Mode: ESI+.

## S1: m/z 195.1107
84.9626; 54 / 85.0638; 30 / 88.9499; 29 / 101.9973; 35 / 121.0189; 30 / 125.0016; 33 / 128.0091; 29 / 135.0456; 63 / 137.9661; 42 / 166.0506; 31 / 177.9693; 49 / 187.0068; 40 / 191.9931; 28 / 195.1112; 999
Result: Tentative composition C8H16N2NaO2+. This ion alone may not settle the call. Observed at 1.4 min.

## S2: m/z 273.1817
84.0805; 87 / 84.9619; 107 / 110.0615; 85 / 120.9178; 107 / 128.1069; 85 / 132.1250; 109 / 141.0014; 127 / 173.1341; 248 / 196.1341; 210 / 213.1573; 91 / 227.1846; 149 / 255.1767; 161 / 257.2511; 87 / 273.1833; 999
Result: Low-mass fragments fit 84.0805 C5H10N+. Often a marker: 84.0805 (lysine or pipecolate immonium); isomers are possible. Observed at 1.4 min.

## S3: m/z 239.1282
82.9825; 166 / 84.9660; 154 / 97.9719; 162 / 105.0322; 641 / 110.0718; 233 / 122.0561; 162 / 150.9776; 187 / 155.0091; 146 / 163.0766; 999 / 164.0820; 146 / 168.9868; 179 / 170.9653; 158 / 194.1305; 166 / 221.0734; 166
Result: Tentative composition C13H19O4+. Much of the strong signal is not assigned to this ion. Observed at 1.4 min.

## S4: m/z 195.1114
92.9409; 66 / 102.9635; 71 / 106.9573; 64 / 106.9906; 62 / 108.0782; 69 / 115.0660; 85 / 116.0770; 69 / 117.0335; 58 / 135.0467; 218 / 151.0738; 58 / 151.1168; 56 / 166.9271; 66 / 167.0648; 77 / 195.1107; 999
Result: Tentative composition C8H16N2NaO2+. This ion alone may not settle the call. Observed at 1.4 min.

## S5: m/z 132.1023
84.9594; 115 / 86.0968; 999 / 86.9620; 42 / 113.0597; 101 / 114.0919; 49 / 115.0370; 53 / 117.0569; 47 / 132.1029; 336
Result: [M+H]+ of C6H13NO2; a weak lead is Leucine, CC(C)CC(N)C(=O)O or something close to it. Likely class: Carboxylic acids and derivatives. This scan alone may not settle the call. Observed at 1.4 min.
Chance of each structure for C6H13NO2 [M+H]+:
Leucine, CC(C)CC(N)C(=O)O 57%
Isoleucine, CCC(C)C(N)C(=O)O 5%
none of these 38%
Peak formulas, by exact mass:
132.1029 = precursor
114.0919 = C6H12NO+ (loss of H2O)
86.0968 = C5H12N+ (loss of CH2O2)

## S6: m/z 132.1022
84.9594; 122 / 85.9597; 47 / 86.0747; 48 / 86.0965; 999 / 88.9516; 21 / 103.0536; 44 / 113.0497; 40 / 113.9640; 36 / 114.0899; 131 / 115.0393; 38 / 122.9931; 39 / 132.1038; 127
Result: C6H14NO2+; most likely C6H13NO2 as [M+H]+. No structure assigned. Likely class: Carboxylic acids and derivatives. This scan alone may not settle the call. Observed at 1.4 min.
Chance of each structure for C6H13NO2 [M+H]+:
Leucine, CC(C)CC(N)C(=O)O 15%
Isoleucine, CCC(C)C(N)C(=O)O 4%
N-Methylvaline, CNC(C(=O)O)C(C)C 3%
none of these 78%
Peak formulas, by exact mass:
132.1038 = precursor
86.0965 = C5H12N+ (loss of CH2O2)

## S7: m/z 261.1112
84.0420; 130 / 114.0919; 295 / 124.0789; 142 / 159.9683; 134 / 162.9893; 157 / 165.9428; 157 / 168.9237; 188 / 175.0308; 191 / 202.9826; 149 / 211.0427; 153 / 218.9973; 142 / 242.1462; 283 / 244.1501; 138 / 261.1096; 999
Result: Tentative composition C13H18NaO4+. This ion alone may not settle the call. Much of the strong signal is not assigned to this ion. Observed at 1.5 min.

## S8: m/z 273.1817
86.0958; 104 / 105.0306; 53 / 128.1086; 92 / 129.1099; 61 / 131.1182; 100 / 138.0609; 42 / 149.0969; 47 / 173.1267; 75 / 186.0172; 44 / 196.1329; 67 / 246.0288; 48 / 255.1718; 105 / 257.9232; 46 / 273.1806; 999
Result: Tentative composition C13H25N2O4+. Observed at 1.5 min.

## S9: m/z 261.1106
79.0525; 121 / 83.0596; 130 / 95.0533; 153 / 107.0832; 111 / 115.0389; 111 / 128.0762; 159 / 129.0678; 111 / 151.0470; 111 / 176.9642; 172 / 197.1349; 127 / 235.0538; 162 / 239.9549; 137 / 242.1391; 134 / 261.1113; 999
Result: Tentative composition C13H18NaO4+. This ion alone may not settle the call. Much of the strong signal is not assigned to this ion. Observed at 1.5 min.

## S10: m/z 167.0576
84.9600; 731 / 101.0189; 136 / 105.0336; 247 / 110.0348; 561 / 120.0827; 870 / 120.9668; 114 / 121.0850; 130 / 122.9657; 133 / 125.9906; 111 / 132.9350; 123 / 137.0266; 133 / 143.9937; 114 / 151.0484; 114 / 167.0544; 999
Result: Low-mass fragments fit 110.0348 C4H4N3O+. Observed at 1.5 min.

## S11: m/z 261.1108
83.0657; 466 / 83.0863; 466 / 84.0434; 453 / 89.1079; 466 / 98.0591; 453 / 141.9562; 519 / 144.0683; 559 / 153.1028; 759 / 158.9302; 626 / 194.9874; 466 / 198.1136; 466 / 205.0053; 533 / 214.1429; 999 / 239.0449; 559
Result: Low-mass fragments fit 153.1028 C8H13N2O+, 89.1079 C4H13N2+, 83.0863 C6H11+. Observed at 1.5 min.

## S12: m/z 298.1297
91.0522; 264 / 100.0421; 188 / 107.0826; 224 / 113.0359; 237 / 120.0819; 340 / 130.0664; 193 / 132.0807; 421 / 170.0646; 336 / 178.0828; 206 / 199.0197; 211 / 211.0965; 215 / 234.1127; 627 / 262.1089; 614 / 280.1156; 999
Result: Composition C14H20NO6+; not identified further. Observed at 1.5 min.

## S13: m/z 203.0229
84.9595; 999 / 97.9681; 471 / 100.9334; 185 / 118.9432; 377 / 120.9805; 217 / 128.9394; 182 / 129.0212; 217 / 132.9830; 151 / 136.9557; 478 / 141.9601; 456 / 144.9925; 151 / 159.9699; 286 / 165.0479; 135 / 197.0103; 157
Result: Likely inorganic or metal-containing ion. Observed at 1.5 min.

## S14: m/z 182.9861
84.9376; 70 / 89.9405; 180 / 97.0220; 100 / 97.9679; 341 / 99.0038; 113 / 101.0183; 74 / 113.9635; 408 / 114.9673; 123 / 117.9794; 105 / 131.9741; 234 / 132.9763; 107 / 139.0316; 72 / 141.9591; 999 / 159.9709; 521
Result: Likely inorganic or metal-containing ion. Observed at 1.6 min.

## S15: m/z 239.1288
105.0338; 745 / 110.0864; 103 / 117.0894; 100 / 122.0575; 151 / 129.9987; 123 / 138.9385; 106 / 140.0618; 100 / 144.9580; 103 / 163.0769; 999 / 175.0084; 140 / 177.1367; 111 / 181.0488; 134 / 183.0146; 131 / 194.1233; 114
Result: Composition C13H19O4+; not identified further. This scan alone may not settle the call. Observed at 1.6 min.

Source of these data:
Species: Homo sapiens
MS platform: maXis
Cesarean delivery: No
Extract: 90% ethanol
Treatment: antibiotic use: <1 month
Material: stool
Clinical group: rotavirus vaccine non-responder
Study: CMI - UVA Fecal Metabolomics Rotavirus Dataset
Accession: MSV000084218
